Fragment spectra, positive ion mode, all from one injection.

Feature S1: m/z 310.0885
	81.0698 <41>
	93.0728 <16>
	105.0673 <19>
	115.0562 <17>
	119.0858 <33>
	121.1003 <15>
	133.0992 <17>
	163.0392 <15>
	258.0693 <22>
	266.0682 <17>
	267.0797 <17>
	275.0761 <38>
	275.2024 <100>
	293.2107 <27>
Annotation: Fragments with one fitting formula: 119.0858 C9H11+, 81.0698 C6H9+. No formula scored well. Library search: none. RT = 246 s

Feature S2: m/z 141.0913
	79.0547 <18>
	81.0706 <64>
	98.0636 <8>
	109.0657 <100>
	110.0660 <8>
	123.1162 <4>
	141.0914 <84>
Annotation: Precursor loses CH4O to 109.0657, C2H4O2 to 81.0706. Composition C8H13O2+; not identified further. This scan alone may not settle the call. RT = 266 s

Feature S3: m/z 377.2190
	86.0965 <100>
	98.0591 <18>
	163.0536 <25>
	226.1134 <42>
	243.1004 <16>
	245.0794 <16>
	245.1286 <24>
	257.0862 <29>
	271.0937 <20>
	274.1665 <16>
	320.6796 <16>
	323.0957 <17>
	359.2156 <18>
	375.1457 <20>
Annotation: Fragments with one fitting formula: 86.0965 C5H12N+. No formula scored well. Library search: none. RT = 275 s

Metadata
Organism: Citrus sinensis
Acquired on: maXis 4G
Preparation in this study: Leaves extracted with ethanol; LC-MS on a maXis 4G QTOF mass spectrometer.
This injection: extract: ethanol; material: leaf; method: maXis 4G LC-MS
Data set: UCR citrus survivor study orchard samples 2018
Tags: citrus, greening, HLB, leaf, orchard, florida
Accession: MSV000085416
